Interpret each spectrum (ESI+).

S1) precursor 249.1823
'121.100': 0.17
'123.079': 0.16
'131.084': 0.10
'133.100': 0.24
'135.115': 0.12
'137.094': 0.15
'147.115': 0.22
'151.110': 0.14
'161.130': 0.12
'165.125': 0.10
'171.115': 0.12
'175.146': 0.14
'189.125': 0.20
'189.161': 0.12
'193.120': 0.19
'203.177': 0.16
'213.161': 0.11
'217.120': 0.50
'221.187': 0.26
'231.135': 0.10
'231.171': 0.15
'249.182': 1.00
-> The ion is C16H25O2+. Observed at 569 s.
Annotated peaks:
  121.100: C9H13+
  123.079: C8H11O+
  131.084: C10H11+
  133.100: C10H13+
  135.115: C10H15+
  137.094: C9H13O+
  147.115: C11H15+
  151.110: C10H15O+ loss of C6H10O
  161.130: C12H17+ loss of C4H8O2
  165.125: C11H17O+ loss of C5H8O
  171.115: C13H15+ loss of C3H10O2
  175.146: C13H19+ loss of C3H6O2
  189.125: C13H17O+ loss of C3H8O
  189.161: C14H21+ loss of C2H4O2
  193.120: C12H17O2+ loss of C4H8
  203.177: C15H23+ loss of CH2O2
  213.161: C16H21+ loss of 2 H2O
  221.187: C15H25O+ loss of CO
  231.171: C16H23O+ loss of H2O
  249.182: C16H25O2+ precursor

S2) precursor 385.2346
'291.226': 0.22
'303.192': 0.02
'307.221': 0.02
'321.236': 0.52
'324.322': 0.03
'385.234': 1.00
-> Ion formula probably C19H38NaO4S+. Observed at 569 s.
Annotated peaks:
  291.226: C17H32NaO2+ loss of C2H6O2S
  321.236: C18H34NaO3+ loss of CH4OS
  385.234: C19H38NaO4S+ precursor

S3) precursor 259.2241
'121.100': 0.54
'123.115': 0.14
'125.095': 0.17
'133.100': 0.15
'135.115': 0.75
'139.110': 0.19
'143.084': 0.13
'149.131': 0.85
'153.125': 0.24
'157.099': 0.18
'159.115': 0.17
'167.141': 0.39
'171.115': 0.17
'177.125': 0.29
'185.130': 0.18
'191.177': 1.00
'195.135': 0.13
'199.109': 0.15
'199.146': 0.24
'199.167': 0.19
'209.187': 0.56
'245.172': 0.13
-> Likely formula C15H30O3 ([M+H]+, ion C15H31O3+). Observed at 574 s.

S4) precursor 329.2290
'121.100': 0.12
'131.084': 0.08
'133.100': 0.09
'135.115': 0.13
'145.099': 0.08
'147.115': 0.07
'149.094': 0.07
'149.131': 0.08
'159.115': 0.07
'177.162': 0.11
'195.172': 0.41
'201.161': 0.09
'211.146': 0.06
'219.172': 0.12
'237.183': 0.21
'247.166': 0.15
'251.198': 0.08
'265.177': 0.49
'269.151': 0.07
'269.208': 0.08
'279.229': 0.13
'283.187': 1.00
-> Likely formula C18H32O5 ([M+H]+, ion C18H33O5+). Observed at 575 s.
Annotated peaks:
  121.100: C9H13+
  131.084: C10H11+
  133.100: C10H13+
  135.115: C10H15+
  145.099: C11H13+
  147.115: C11H15+
  149.094: C10H13O+
  149.131: C11H17+
  159.115: C12H15+
  177.162: C13H21+
  195.172: C13H23O+
  201.161: C15H21+
  211.146: C16H19+
  219.172: C15H23O+
  237.183: C15H25O2+ loss of C3H8O3
  247.166: C16H23O2+ loss of C2H10O3
  251.198: C16H27O2+ loss of C2H6O3
  265.177: C16H25O3+ loss of C2H8O2
  269.208: C16H29O3+ loss of C2H4O2
  283.187: C16H27O4+ loss of C2H6O

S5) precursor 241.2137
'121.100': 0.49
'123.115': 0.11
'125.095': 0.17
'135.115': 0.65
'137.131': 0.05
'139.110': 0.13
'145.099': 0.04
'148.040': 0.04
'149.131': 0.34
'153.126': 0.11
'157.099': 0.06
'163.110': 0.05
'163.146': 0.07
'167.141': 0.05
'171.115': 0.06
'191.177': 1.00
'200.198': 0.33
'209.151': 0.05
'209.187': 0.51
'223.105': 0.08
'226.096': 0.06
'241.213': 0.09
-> Likely formula C15H28O2 ([M+H]+, ion C15H29O2+). Likely class: Fatty Acyls. Observed at 575 s.
Annotated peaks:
  121.100: C9H13+
  123.115: C9H15+
  125.095: C8H13O+
  137.131: C10H17+
  139.110: C9H15O+
  153.126: C10H17O+ loss of C5H12O
  163.146: C12H19+ loss of C3H10O2
  167.141: C11H19O+ loss of C4H10O
  191.177: C14H23+ loss of CH6O2
  209.187: C14H25O+ loss of CH4O
  241.213: C15H29O2+ precursor

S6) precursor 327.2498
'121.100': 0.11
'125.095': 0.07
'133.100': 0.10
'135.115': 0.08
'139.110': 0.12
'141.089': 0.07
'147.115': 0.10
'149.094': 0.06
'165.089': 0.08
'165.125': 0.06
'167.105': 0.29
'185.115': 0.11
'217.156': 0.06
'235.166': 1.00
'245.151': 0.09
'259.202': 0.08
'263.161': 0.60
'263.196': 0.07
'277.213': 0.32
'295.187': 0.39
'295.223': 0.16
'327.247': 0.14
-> Likely formula C19H34O4 ([M+H]+, ion C19H35O4+). Much of the strong signal is not assigned to this ion. Observed at 576 s.

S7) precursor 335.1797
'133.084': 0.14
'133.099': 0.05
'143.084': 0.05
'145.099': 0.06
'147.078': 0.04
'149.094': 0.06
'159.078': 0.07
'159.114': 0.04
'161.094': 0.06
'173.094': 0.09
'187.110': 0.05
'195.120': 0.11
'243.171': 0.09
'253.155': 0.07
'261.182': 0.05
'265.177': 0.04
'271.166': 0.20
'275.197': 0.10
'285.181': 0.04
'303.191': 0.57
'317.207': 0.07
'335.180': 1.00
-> Ion formula probably C17H28NaO5+. This ion alone may not settle the call. Observed at 578 s.

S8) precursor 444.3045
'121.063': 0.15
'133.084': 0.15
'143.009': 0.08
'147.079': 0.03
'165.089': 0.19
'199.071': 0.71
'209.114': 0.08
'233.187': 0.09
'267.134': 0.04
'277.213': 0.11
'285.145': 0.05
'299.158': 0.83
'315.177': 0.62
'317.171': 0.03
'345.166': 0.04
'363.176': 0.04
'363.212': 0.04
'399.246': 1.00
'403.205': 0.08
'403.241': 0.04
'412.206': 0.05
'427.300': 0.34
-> Ion formula probably C20H47NO7P+. A better scan would help confirm this. Observed at 580 s.
Annotated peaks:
  121.063: C8H9O+
  133.084: C6H13O3+
  143.009: C2H8O5P+
  165.089: C10H13O2+
  199.071: C6H16O5P+
  209.114: C12H17O3+
  233.187: C16H25O+
  277.213: C18H29O2+
  299.158: C12H28O6P+
  399.246: C18H40O7P+ loss of C2H7N

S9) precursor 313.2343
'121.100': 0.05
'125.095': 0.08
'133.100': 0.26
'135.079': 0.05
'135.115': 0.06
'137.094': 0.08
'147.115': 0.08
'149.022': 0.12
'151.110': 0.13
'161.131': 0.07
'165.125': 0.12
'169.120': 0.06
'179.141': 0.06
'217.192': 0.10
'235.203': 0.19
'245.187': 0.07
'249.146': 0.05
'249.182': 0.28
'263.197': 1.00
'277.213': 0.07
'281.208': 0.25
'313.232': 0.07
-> Likely formula C18H32O4 ([M+H]+, ion C18H33O4+). Observed at 589 s.
Annotated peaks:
  121.100: C9H13+
  125.095: C8H13O+
  133.100: C10H13+
  135.079: C9H11O+
  135.115: C10H15+
  137.094: C9H13O+
  147.115: C11H15+
  151.110: C10H15O+
  161.131: C12H17+
  165.125: C11H17O+
  169.120: C10H17O2+
  179.141: C12H19O+
  217.192: C16H25+ loss of C2H8O4
  235.203: C16H27O+ loss of C2H6O3
  245.187: C17H25O+ loss of CH8O3
  249.182: C16H25O2+ loss of C2H8O2
  263.197: C17H27O2+ loss of CH6O2
  277.213: C18H29O2+ loss of 2 H2O
  281.208: C17H29O3+ loss of CH4O
  313.232: C18H33O4+ precursor

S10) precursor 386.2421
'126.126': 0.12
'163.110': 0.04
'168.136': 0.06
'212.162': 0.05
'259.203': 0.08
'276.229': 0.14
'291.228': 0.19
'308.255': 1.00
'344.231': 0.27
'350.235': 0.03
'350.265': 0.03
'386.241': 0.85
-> Neutral losses: C2H2O to 344.231. Small ions: 168.136 C10H18NO+, 126.126 C8H16N+. Observed at 590 s.

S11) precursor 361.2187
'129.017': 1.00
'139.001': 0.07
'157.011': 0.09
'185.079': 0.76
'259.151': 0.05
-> Likely Tributyl citrate, CCCCOC(=O)CC(O)(CC(=O)OCCCC)C(=O)OCCCC (C18H32O7, [M+H]+). Likely class: Carboxylic acids and derivatives. Observed at 590 s.
Ranked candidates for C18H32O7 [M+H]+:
  Tributyl citrate, CCCCOC(=O)CC(O)(CC(=O)OCCCC)C(=O)OCCCC (0.81)
  tris(2-methylpropyl) 2-hydroxypropane-1,2,3-tricarboxylate, CC(C)COC(=O)CC(O)(CC(=O)OCC(C)C)C(=O)OCC(C)C (0.05)
  other (0.14)
Annotated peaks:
  129.017: C5H5O4+
  157.011: C6H5O5+
  185.079: C9H13O4+
  259.151: C13H23O5+

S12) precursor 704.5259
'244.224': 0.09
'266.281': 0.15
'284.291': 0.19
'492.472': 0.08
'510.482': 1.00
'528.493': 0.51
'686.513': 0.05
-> [M+H]+ of C38H73NO10; a weak lead is Alpha-Galactouronosylceramide II, CCCCCCCCCCCCCCCC(O)C(COC1OC(C(=O)O)C(O)C(O)C1O)NC(=O)C(O)CCCCCCCCCCCC or something close to it. Likely class: Sphingolipids. Observed at 591 s.
Ranked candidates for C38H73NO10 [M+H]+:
  Alpha-Galactouronosylceramide II, CCCCCCCCCCCCCCCC(O)C(COC1OC(C(=O)O)C(O)C(O)C1O)NC(=O)C(O)CCCCCCCCCCCC (0.51)
  other (0.49)
Annotated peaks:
  244.224: C14H30NO2+
  266.281: C18H36N+
  284.291: C18H38NO+
  492.472: C32H62NO2+
  510.482: C32H64NO3+
  528.493: C32H66NO4+
  686.513: C38H72NO9+ loss of H2O

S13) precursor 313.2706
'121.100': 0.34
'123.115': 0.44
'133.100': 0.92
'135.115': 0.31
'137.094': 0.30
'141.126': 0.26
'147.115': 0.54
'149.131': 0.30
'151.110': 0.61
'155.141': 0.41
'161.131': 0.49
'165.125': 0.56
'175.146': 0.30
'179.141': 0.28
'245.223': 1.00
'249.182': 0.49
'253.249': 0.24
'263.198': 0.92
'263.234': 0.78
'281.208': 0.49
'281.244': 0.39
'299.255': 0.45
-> Ion formula probably C19H37O3+. Observed at 591 s.
Annotated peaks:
  121.100: C9H13+
  123.115: C9H15+
  133.100: C10H13+
  135.115: C10H15+
  137.094: C9H13O+
  141.126: C9H17O+
  147.115: C11H15+
  149.131: C11H17+
  151.110: C10H15O+
  155.141: C10H19O+
  161.131: C12H17+
  165.125: C11H17O+
  245.223: C18H29+ loss of CH8O3
  253.249: C17H33O+ loss of C2H4O2
  263.234: C18H31O+ loss of CH6O2
  281.244: C18H33O2+ loss of CH4O
  299.255: C18H35O3+ loss of CH2

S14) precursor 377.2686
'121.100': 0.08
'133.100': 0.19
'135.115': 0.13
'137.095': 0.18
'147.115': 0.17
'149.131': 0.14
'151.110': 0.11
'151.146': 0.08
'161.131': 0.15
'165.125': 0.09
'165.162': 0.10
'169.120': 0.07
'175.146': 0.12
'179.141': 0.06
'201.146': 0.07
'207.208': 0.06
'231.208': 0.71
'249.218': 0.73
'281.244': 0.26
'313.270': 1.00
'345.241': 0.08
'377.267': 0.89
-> Formula candidates: C20H41O4S+ (97% of fragment height). If right, neutral C20H40O4S, [M+H]+. Under C20H41O4S+: peaks explained: 313.270 C19H37O3+, 281.244 C18H33O2+, 249.218 C17H29O+, 231.208 C17H27+, 207.208 C15H27+, 201.146 C11H21O3+, 179.141 C12H19O+, 175.146 C13H19+, 169.120 C10H17O2+, 165.162 C12H21+, 165.125 C11H17O+, 161.131 C12H17+, 151.146 C11H19+, 151.110 C10H15O+, 149.131 C11H17+, 147.115 C11H15+, 137.095 C9H13O+, 135.115 C10H15+, 133.100 C10H13+, 121.100 C9H13+. Observed at 592 s.

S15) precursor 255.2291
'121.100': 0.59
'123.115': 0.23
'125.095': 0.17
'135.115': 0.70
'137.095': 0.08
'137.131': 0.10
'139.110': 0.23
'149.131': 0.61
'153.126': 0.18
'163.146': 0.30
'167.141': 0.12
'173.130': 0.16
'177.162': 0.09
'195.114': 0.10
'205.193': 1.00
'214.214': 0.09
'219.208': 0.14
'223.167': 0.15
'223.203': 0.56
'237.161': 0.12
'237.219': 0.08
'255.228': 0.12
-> Tentatively the lipid FA 15:1 methyl ester (C16H30O2, [M+H]+). Observed at 595 s.
Annotated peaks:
  121.100: C9H13+
  123.115: C9H15+
  125.095: C8H13O+
  135.115: C10H15+
  137.095: C9H13O+
  137.131: C10H17+
  139.110: C9H15O+
  153.126: C10H17O+
  167.141: C11H19O+ loss of C5H12O
  177.162: C13H21+ loss of C3H10O2
  205.193: C15H25+ loss of CH6O2
  219.208: C16H27+ loss of 2 H2O
  223.203: C15H27O+ loss of CH4O
  237.219: C16H29O+ loss of H2O
  255.228: C16H31O2+ precursor

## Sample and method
Listed for the study as a whole: Synechococcus, environmental samples
Mass spectrometer: Orbitrap Fusion
Preparation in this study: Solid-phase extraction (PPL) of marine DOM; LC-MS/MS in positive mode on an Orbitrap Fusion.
Method: positive mode MS2, Orbitrap Fusion
Material: algal extract diluted in marine DOM
Data set: DOM Interlab-LCMS 2021 - lab20
